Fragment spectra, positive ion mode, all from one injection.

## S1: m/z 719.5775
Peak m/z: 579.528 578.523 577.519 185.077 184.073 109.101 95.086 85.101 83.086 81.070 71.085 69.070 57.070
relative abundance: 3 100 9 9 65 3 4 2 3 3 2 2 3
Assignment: The ion is C40H81NO7P+. The selected precursor is its M+1 isotope peak.

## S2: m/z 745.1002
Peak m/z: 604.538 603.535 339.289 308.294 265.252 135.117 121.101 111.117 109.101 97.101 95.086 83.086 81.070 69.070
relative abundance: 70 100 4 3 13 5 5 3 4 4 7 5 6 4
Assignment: Low-mass fragments fit 95.086 C7H11+, 83.086 C6H11+, 81.070 C6H9+.

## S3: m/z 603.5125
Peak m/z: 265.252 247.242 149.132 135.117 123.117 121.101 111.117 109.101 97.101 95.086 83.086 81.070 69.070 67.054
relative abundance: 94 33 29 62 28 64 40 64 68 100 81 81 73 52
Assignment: Ranked ion formulas (unconfirmed): C42H67O2+ (100% of fragment height); C40H68NaO2+ (100% of fragment height); C37H67N2O4+ (100% of fragment height). Under C42H67O2+: assigned ions: 265.252 C18H33O+, 247.242 C18H31+, 149.132 C11H17+, 135.117 C10H15+, 123.117 C9H15+, 121.101 C9H13+, 111.117 C8H15+, 109.101 C8H13+, 97.101 C7H13+, 95.086 C7H11+, 83.086 C6H11+, 81.070 C6H9+, 69.070 C5H9+, 67.054 C5H7+.

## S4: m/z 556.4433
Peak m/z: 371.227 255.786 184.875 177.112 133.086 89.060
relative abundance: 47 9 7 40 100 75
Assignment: Likely Octaethylene glycol monododecyl ether, CCCCCCCCCCCCOCCOCCOCCOCCOCCOCCOCCOCCO or a close isomer (C28H58O9, [M+NH4]+). (p = 0.75).
Candidates for C28H58O9 [M+NH4]+, with the chance of each: Octaethylene glycol monododecyl ether, CCCCCCCCCCCCOCCOCCOCCOCCOCCOCCOCCOCCO: 0.75; none of these: 0.25
Fragment ions: 89.060: C4H9O2+; 133.086: C6H13O3+; 177.112: C8H17O4+; 371.227: C16H35O9+ (loss of C12H27N)

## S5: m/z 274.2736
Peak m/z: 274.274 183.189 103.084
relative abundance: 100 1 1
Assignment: Ion formula probably C16H36NO2+. This scan alone may not settle the call.

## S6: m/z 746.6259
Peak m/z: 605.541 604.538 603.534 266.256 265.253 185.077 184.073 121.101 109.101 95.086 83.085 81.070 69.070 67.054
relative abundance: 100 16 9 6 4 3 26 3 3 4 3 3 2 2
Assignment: Likely the lipid SM 37:1;O2 (C42H85N2O6P, [M+H]+). The selected precursor is its M+1 isotope peak. (p = 0.83).

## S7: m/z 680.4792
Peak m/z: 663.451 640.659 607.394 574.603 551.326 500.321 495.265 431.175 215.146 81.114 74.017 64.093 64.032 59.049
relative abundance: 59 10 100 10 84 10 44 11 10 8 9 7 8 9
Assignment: Ion formula probably C42H67NO4P+. This ion alone may not settle the call.

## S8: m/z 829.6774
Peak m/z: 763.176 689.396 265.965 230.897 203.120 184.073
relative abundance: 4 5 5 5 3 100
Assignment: Ion formula probably C47H94N2O7P+. (p = 0.62).
Fragment ions: 184.073: C5H15NO4P+

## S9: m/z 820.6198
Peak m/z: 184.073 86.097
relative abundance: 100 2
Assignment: C48H87NO7P+; most likely C48H86NO7P as [M+H]+. No structure assigned. (p = 0.72).
Fragment ions: 184.073: C5H15NO4P+

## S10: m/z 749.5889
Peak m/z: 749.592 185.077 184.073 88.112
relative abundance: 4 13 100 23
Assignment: Likely the lipid PC 33:0 (C41H82NO8P, [M+H]+). The selected precursor is its M+1 isotope peak. (p = 0.90).

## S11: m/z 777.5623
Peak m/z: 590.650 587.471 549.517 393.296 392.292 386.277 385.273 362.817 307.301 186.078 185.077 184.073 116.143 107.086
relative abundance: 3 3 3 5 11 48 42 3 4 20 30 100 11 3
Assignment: The ion is C45H79NO7P+. The selected precursor is its M+1 isotope peak. (p = 0.94).

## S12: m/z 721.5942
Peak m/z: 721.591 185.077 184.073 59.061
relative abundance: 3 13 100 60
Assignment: The ion is C40H83NO7P+. Likely class: Glycerophospholipids. The selected precursor is its M+1 isotope peak. (p = 0.97).

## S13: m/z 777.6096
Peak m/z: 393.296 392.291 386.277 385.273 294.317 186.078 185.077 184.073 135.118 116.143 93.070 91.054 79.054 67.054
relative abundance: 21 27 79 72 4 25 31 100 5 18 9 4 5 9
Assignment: Low-mass fragments fit 116.143 C7H18N+, 93.070 C7H9+, 79.054 C6H7+, 67.054 C5H7+.

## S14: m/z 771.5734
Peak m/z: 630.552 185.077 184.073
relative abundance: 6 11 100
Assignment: The ion is C43H81NO8P+. The selected precursor is its M+1 isotope peak. (p = 0.97).

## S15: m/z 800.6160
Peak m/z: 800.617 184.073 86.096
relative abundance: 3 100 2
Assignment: Ion formula probably C45H87NO8P+. (p = 0.87).
Fragment ions: 184.073: C5H15NO4P+; 800.617: precursor

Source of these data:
Species: Homo sapiens
Acquired on: Thermo Q Exactive Orbitrap
Genotype: THEM6 knockout 1 (CRISPR)
Strain: 22Rv1
Extract: butanol-methanol 1:1
Material: prostate cancer cells
This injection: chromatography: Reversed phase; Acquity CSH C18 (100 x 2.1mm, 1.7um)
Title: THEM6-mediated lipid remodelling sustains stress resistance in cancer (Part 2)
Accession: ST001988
